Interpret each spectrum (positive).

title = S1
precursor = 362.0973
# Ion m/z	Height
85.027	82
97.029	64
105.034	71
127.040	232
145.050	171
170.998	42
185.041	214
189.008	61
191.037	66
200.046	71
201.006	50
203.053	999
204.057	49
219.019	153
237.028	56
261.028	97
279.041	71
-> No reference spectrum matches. No confident formula. Small ions: 127.040 C6H7O3+, 97.029 C5H5O2+. RT = 0.4 min

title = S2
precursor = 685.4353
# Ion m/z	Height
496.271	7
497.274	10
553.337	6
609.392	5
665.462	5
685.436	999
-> Tentative composition C42H63NaO4P+. Another ion of the same compound would help confirm this. RT = 11.8 min

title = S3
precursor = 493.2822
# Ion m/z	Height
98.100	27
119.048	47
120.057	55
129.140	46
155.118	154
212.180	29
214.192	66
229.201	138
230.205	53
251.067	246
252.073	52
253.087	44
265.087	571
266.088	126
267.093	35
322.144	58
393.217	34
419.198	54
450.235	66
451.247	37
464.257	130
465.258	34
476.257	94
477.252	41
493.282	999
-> Tentatively O=C1C2c3cc(ccc3OC2c2ccc(O)cc2)C2CC(O)=NCCCN1CCCCNCCCN2 or a related isomer (C28H36N4O4, [M+H]+). Estimated probability 0.51. RT = 3.5 min.
Annotated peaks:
- 120.057: C6H6N3+
- 129.140: C7H17N2+
- 155.118: C8H15N2O+
- 214.192: C11H24N3O+
- 253.087: C16H13O3+
- 265.087: C17H13O3+
- 419.198: C25H27N2O4+ (C3H10N2 lost)
- 464.257: C27H34N3O4+ (CH3N lost)
- 476.257: C28H34N3O4+ (NH3 lost)
- 477.252: C27H33N4O4+ (CH4 lost)
- 493.282: C28H37N4O4+ (precursor)
Candidates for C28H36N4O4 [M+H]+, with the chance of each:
- O=C1C2c3cc(ccc3OC2c2ccc(O)cc2)C2CC(O)=NCCCN1CCCCNCCCN2: 0.35
- O=C1CC2NCCCNCCCCN(CCCN1)C(=O)C=Cc1ccc(O)c(c1)Oc1ccc2cc1: 0.12
- O=C1CC2NCCCNCCCCN(CCCN1)C(=O)C1c3c(cccc32)OC1c1ccc(O)cc1: 0.11
- O=C1CC2NCCCCNCCCN(CCCN1)C(=O)C1c3cc2ccc3OC1c1ccc(O)cc1: 0.06
- something else: 0.36

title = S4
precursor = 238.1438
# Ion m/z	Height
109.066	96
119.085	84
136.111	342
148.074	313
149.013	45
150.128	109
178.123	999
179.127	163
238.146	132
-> C13H20NO3+; most likely C13H19NO3 as [M+H]+. No structure assigned. This scan alone may not settle the call. Estimated probability 0.82. RT = 5.4 min.
Annotated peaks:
- 109.066: C7H9O+
- 150.128: C10H16N+ (C3H4O3 lost)
- 178.123: C11H16NO+ (C2H4O2 lost)
- 238.146: C13H20NO3+ (precursor)

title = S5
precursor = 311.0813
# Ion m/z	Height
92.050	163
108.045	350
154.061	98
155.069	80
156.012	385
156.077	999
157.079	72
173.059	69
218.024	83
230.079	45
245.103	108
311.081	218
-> Likely Sulfadimethoxine, COc1cc(NS(=O)(=O)c2ccc(N)cc2)nc(OC)n1 (C12H14N4O4S, [M+H]+). Likely class: Benzene and substituted derivatives. Estimated probability 0.79. RT = 4.4 min.
Annotated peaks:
- 92.050: C6H6N+ (*c1ccc(N)cc1)
- 108.045: C6H6NO+
- 154.061: C6H8N3O2+ (*Nc1cc(OC)nc(OC)n1)
- 156.012: C6H6NO2S+ (*S(=O)(=O)c1ccc(N)cc1)
- 156.077: C6H10N3O2+ (*Nc1cc(OC)nc(OC)n1)
- 218.024: C6H8N3O4S+ (*S(=O)(=O)Nc1cc(OC)nc(OC)n1)
- 311.081: C12H15N4O4S+ (precursor)
Candidates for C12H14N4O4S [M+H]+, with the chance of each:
- Sulfadimethoxine, COc1cc(NS(=O)(=O)c2ccc(N)cc2)nc(OC)n1: 0.79
- sulphamoprine, COc1cc(OC)nc(NS(=O)(=O)c2ccc(N)cc2)n1: 0.09
- Sulfadoxine, COc1ncnc(NS(=O)(=O)c2ccc(N)cc2)c1OC: 0.05
- something else: 0.07

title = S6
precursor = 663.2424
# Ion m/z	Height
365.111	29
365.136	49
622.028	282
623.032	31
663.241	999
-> Tentative composition C34H40NaO12+. RT = 7.6 min

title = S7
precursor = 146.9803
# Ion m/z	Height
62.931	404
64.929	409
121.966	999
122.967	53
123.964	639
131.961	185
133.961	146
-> Reads as inorganic or metal-containing ion. Estimated probability 0.80. RT = 13.1 min

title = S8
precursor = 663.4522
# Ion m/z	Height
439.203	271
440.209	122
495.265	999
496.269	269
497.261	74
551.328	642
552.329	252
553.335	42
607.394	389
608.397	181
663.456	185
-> The ion is C42H64O4P+. This scan alone may not settle the call. RT = 11.8 min

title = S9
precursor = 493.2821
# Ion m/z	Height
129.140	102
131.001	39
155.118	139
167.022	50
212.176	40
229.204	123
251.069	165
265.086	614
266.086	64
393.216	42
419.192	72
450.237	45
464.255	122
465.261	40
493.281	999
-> Tentatively O=C1C2c3cc(ccc3OC2c2ccc(O)cc2)C2CC(O)=NCCCN1CCCCNCCCN2 or a related isomer (C28H36N4O4, [M+H]+). Estimated probability 0.51. RT = 3.4 min.
Annotated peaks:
- 129.140: C7H17N2+
- 155.118: C8H15N2O+
- 212.176: C11H22N3O+
- 229.204: C11H25N4O+
- 265.086: C15H11N3O2+•
- 464.255: C27H34N3O4+ (CH3N lost)
- 493.281: C28H37N4O4+ (precursor)
Candidates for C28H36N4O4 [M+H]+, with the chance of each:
- O=C1C2c3cc(ccc3OC2c2ccc(O)cc2)C2CC(O)=NCCCN1CCCCNCCCN2: 0.35
- O=C1CC2NCCCNCCCCN(CCCN1)C(=O)C=Cc1ccc(O)c(c1)Oc1ccc2cc1: 0.12
- O=C1CC2NCCCNCCCCN(CCCN1)C(=O)C1c3c(cccc32)OC1c1ccc(O)cc1: 0.11
- O=C1CC2NCCCCNCCCN(CCCN1)C(=O)C1c3cc2ccc3OC1c1ccc(O)cc1: 0.06
- something else: 0.36

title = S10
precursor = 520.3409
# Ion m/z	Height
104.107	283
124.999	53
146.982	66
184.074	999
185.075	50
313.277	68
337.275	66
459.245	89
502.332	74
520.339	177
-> A weak lead: LPC 18:2, C26H50NO7P, [M+H]+. Estimated probability 0.54. RT = 7.0 min.
Annotated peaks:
- 104.107: C5H14NO+
- 184.074: C5H15NO4P+
- 337.275: C21H37O3+
- 502.332: C26H49NO6P+ (H2O lost)
- 520.339: C26H51NO7P+ (precursor)

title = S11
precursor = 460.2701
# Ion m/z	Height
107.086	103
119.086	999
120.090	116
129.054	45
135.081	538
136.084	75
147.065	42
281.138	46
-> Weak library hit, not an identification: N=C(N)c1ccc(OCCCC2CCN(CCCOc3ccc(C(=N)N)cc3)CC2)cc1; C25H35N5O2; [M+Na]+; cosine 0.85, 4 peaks. No confident formula. Small ions: 135.081 C9H11O+, 119.086 C9H11+, 107.086 C8H11+. RT = 6.3 min

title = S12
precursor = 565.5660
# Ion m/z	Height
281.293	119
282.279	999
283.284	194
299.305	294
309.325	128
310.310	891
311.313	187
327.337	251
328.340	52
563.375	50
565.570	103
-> Tentative composition C36H73N2O2+. This scan alone may not settle the call. RT = 13.1 min

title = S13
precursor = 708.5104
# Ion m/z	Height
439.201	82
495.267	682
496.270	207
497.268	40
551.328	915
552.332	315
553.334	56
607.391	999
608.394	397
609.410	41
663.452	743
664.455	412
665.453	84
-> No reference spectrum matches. Tentative formulas, best first: C37H76NO7P2+ (57% of fragment height). RT = 11.8 min

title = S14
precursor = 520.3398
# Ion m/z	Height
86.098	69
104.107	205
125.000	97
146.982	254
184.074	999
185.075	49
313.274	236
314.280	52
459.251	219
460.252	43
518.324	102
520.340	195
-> A weak lead: LPC 18:2, C26H50NO7P, [M+H]+. Estimated probability 0.54. RT = 6.9 min.
Annotated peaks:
- 104.107: C5H14NO+
- 125.000: C2H6O4P+
- 184.074: C5H15NO4P+
- 313.274: C19H37O3+
- 520.340: C26H51NO7P+ (precursor)

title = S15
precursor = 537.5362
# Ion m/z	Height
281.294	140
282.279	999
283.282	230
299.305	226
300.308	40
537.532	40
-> Tentative composition C34H69N2O2+. This scan alone may not settle the call. RT = 12.0 min

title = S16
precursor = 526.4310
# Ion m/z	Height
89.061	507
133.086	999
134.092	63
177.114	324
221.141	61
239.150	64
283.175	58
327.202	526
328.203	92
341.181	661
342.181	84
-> C27H60NO8+; most likely C27H56O8 as [M+NH4]+. No structure assigned. Likely class: Organooxygen compounds. Estimated probability 0.87. RT = 8.1 min.
Annotated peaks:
- 239.150: C10H23O6+
- 327.202: C14H31O8+
Candidates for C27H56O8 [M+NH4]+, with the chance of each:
- CCCCCCCCCCCCCOCCOCCOCCOCCOCCOCCOCCO: 0.18
- CCCCCCCCCCCC(C)OCCOCCOCCOCCOCCOCCOCCO (in silico): 0.06
- something else: 0.76

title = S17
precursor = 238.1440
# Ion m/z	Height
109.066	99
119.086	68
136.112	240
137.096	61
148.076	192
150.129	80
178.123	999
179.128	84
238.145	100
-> C13H20NO3+; most likely C13H19NO3 as [M+H]+. No structure assigned. Estimated probability 0.86. RT = 5.4 min.
Annotated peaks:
- 109.066: C7H9O+
- 119.086: C9H11+
- 136.112: C9H14N+
- 137.096: C9H13O+
- 148.076: C9H10NO+ (C4H10O2 lost)
- 150.129: C10H16N+ (C3H4O3 lost)
- 178.123: C11H16NO+ (C2H4O2 lost)
- 238.145: C13H20NO3+ (precursor)

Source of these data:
Source given for the study: food metagenome
Acquired on: maXis
Setting: solid material, frozen
Method: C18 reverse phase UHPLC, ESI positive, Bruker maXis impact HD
Material: Crab_cooked_NS_as_to_cooking_method
Extract: ethanol-water (19:1)
Data set: GFOP - Food - Beverage - Data set 1
Repository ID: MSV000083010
